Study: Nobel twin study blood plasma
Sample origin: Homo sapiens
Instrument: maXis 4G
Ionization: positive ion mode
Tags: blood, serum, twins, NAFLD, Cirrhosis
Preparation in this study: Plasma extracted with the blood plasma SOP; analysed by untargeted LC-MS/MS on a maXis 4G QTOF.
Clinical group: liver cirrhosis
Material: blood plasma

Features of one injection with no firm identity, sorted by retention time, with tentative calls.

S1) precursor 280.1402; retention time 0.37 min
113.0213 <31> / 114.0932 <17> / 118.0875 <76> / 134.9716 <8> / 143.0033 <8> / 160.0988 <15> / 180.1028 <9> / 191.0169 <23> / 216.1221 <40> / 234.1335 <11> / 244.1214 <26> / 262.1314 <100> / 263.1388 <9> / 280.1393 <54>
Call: Tentative composition C11H22NO7+. Confidence 0.74.
Peaks: 118.0875 C5H12NO2+ | 180.1028 C10H14NO2+ | 216.1221 C10H18NO4+ (loss of CH2O2 + H2O) | 234.1335 C10H20NO5+ (loss of CH2O2) | 262.1314 C11H20NO6+ (loss of H2O) | 280.1393 precursor
Ranked candidates for C11H21NO7 [M+H]+: 14% N-(1-deoxy-fructopyranos-1-yl)-valine betaine, CC(C)C(NCC1(O)OCC(O)C(O)C1O)C(=O)O | 12% CC(C)C(N=CC(O)C(O)C(O)C(O)CO)C(=O)O | 11% CC(C)C(NCC(=O)C(O)C(O)C(O)CO)C(=O)O | 10% N-(1-Deoxy-1-fructosyl)valine, CC(C)C(NCC1(O)OC(CO)C(O)C1O)C(=O)O | 53% none of these

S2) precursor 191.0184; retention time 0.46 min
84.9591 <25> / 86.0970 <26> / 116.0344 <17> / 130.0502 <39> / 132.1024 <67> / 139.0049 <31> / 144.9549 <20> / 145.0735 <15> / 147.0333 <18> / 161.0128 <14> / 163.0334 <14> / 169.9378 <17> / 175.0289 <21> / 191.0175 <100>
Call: Tentative composition C5H4N4NaO3+. Another ion of the same compound would help confirm this. Some main peaks are unassigned, so the spectrum may be mixed.

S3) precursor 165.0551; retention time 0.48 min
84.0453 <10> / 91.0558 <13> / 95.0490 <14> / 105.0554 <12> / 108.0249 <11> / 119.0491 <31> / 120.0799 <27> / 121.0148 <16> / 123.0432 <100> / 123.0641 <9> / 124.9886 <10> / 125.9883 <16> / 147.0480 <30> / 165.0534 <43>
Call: Losses from the precursor: CH2O2 to 119.0491, C2H2O3 to 91.0558. Fragments with one fitting formula: 91.0558 C7H7+, 84.0453 C4H6NO+.

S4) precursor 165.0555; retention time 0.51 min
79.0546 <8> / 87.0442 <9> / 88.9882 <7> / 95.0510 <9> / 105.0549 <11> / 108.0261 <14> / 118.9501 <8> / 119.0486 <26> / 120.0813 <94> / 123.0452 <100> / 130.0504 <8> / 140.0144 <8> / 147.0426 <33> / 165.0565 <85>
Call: Losses from the precursor: C2H2O to 123.0452. Fragments with one fitting formula: 123.0452 C7H7O2+, 87.0442 C4H7O2+, 79.0546 C6H7+.

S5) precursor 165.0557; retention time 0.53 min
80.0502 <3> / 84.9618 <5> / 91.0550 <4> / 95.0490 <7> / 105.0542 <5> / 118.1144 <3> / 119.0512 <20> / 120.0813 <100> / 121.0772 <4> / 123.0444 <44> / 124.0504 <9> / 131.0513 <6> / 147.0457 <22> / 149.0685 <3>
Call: Losses from the precursor: H2O to 147.0457, C2H2O to 123.0444, CH2O2 to 119.0512.

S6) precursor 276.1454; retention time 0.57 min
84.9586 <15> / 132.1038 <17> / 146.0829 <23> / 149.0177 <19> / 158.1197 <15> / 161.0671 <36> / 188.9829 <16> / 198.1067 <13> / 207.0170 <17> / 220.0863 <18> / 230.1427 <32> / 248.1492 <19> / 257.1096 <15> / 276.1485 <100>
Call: Losses from the precursor: CO to 248.1492.

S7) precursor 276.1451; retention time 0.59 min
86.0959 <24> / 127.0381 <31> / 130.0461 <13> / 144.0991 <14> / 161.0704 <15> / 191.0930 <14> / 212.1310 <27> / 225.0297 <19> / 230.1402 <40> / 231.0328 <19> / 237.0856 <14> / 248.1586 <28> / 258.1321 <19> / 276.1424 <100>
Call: Losses from the precursor: CH2O2 to 230.1402. Fragments with one fitting formula: 86.0959 C5H12N+.

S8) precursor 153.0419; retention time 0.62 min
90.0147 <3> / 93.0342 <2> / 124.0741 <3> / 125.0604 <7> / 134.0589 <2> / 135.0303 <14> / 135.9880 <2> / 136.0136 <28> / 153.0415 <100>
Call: [M+H]+ of C5H4N4O2; best candidate, uncertain: Oxypurinol, O=c1nc2[nH][nH]cc-2c(=O)[nH]1. Confidence 0.62.
Peaks: 135.0303 C5H3N4O+ (loss of H2O) | 153.0415 precursor
Ranked candidates for C5H4N4O2 [M+H]+: 62% Oxypurinol, O=c1nc2[nH][nH]cc-2c(=O)[nH]1 | 38% none of these

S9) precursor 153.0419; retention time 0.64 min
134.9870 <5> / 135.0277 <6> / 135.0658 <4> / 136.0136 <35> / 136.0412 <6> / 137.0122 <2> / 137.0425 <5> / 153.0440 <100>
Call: Ranked ion formulas (unconfirmed): C5H5N4O2+ (score 0.76, explains 31%). Top candidate: [M+H]+ of C5H4N4O2.

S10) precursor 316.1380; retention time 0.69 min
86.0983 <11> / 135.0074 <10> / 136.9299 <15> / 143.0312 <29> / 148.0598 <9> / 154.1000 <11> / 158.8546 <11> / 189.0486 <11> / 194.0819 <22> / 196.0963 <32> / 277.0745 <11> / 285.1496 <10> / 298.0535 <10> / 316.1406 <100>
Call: Composition C12H23NNaO7+; not identified further. Another ion of the same compound would help confirm this.

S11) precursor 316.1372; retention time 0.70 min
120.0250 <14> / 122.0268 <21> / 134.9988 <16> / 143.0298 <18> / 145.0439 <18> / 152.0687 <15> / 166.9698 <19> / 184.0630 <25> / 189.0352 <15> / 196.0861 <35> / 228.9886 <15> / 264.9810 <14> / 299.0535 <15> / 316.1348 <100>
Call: Tentative composition C12H23NNaO7+. A better scan would help confirm this. Some main peaks are unassigned, so the spectrum may be mixed.

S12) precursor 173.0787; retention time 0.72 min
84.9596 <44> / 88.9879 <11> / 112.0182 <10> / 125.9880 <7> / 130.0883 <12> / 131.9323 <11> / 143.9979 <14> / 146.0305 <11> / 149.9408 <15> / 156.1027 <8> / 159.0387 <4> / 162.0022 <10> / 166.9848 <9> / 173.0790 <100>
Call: Reads as inorganic or metal-containing ion. A better scan would help confirm this. Confidence 0.74.

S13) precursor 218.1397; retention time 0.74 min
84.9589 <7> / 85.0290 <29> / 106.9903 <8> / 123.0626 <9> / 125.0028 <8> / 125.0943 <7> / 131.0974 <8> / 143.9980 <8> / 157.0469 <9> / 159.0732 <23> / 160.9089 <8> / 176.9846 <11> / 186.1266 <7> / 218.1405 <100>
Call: Tentative composition C10H20NO4+.

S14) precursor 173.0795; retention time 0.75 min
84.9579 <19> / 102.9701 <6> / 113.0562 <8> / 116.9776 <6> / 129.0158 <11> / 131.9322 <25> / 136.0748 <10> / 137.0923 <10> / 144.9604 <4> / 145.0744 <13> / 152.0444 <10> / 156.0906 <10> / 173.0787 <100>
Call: Reads as inorganic or metal-containing ion. A better scan would help confirm this. Confidence 0.77.

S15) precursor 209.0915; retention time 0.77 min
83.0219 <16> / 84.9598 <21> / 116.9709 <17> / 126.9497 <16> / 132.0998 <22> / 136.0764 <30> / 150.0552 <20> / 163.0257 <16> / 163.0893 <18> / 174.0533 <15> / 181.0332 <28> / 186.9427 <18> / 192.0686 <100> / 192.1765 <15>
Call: Likely formula C10H12N2O3 ([M+H]+, ion C10H13N2O3+).

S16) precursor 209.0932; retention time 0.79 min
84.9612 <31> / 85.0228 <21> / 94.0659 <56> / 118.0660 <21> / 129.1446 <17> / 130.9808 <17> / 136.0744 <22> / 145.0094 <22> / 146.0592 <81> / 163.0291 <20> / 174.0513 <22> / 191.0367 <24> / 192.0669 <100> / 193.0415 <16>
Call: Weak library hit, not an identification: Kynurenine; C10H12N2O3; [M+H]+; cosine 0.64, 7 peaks. Ranked ion formulas (unconfirmed): C10H13N2O3+ (score 0.78, explains 31%). Top candidate: [M+H]+ of C10H12N2O3. Assuming C10H13N2O3+: peaks explained: 192.0669 C10H10NO3+, 146.0592 C9H8NO+, 118.0660 C8H8N+, 94.0659 C6H8N+. Losses from the precursor: NH3 to 192.0669.

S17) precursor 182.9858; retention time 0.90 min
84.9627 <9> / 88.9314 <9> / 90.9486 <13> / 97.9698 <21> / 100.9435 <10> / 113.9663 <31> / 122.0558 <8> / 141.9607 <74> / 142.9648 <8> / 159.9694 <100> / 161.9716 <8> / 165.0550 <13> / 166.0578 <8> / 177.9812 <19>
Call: Reads as inorganic or metal-containing ion. Confidence 0.80.

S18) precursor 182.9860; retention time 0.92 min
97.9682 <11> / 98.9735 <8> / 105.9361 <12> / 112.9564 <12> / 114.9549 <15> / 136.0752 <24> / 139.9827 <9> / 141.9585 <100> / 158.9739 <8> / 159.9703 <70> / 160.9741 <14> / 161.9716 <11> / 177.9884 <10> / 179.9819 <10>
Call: Reads as inorganic or metal-containing ion. A better scan would help confirm this. Confidence 0.78.

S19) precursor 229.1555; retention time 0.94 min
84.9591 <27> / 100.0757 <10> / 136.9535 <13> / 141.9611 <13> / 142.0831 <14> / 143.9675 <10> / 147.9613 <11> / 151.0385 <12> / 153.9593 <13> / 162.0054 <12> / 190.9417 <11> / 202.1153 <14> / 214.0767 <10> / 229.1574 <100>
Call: Tentative composition C11H21N2O3+. A better scan would help confirm this. Some main peaks are unassigned, so the spectrum may be mixed.

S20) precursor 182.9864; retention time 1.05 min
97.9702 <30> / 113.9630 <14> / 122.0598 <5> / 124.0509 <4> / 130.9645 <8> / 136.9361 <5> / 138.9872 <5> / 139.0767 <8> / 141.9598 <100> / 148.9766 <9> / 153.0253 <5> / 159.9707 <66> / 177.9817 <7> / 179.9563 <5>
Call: Reads as inorganic or metal-containing ion. Confidence 0.80.

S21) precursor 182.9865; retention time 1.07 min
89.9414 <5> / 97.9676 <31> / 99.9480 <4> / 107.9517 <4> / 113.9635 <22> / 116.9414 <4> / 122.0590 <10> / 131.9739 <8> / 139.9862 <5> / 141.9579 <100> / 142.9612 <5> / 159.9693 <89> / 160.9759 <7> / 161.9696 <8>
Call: Reads as inorganic or metal-containing ion. Confidence 0.80.

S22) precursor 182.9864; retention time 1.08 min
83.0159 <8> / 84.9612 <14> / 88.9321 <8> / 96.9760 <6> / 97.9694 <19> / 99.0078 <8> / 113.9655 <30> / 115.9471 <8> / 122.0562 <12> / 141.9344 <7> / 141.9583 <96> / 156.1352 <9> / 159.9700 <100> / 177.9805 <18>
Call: Reads as inorganic or metal-containing ion. Confidence 0.80.

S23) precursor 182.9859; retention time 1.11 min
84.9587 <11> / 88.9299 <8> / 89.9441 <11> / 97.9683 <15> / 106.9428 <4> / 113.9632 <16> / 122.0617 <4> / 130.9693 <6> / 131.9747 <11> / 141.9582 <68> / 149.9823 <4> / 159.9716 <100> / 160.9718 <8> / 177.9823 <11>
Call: Reads as inorganic or metal-containing ion. Confidence 0.80.

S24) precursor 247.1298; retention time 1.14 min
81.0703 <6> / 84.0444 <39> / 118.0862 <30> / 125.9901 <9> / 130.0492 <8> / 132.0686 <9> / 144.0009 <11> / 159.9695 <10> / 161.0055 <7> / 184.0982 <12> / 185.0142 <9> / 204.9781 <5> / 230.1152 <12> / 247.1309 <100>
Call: Likely formula C10H18N2O5 ([M+H]+, ion C10H19N2O5+). A better scan would help confirm this. Confidence 0.85.
Peaks: 81.0703 C6H9+ | 84.0444 C4H6NO+ | 118.0862 C5H12NO2+ | 130.0492 C5H8NO3+ | 184.0982 C9H14NO3+ (loss of CH5NO2) | 247.1309 precursor
Ranked candidates for C10H18N2O5 [M+H]+: 34% gamma-glutamylvaline, CC(C)C(NC(=O)CCC(N)C(=O)O)C(=O)O | 14% 2-amino-5-[[(1S)-1-carboxybutyl]amino]-5-oxopentanoic acid, CCCC(NC(=O)CCC(N)C(=O)O)C(=O)O | 52% none of these

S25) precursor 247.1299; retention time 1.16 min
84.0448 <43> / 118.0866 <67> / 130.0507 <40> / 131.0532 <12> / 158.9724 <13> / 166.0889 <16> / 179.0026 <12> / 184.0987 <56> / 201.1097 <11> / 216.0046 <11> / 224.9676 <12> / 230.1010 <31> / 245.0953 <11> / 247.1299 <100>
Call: [M+H]+ of C10H18N2O5; best candidate, uncertain: gamma-glutamylvaline, CC(C)C(NC(=O)CCC(N)C(=O)O)C(=O)O. Confidence 0.66.
Peaks: 84.0448 C4H6NO+ | 118.0866 C5H12NO2+ | 130.0507 C5H8NO3+ | 184.0987 C9H14NO3+ (loss of CH5NO2) | 247.1299 precursor
Ranked candidates for C10H18N2O5 [M+H]+: 66% gamma-glutamylvaline, CC(C)C(NC(=O)CCC(N)C(=O)O)C(=O)O | 8% 2-amino-5-[[(1S)-1-carboxybutyl]amino]-5-oxopentanoic acid, CCCC(NC(=O)CCC(N)C(=O)O)C(=O)O | 26% none of these

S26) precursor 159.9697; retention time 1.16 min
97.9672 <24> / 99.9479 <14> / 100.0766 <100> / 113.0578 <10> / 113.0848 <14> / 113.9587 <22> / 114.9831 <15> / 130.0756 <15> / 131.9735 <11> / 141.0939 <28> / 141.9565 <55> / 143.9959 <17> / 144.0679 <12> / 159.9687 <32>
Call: Tentative composition C4H2NO4S+. A better scan would help confirm this. Some main peaks are unassigned, so the spectrum may be mixed.

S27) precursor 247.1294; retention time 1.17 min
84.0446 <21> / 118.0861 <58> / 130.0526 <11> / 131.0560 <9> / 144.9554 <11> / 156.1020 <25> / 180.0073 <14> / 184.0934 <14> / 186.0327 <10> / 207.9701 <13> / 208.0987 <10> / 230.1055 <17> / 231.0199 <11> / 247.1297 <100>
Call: Likely formula C10H18N2O5 ([M+H]+, ion C10H19N2O5+).

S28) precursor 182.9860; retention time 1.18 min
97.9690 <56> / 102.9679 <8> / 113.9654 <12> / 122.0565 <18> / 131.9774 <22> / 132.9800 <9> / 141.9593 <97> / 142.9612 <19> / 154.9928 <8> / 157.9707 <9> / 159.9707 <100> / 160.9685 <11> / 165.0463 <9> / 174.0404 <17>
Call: Reads as inorganic or metal-containing ion. Confidence 0.80.

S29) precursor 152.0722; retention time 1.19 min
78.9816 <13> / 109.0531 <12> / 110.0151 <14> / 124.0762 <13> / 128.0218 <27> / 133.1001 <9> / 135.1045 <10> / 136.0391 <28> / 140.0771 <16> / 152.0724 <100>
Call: Composition C8H10NO2+; not identified further. A better scan would help confirm this.
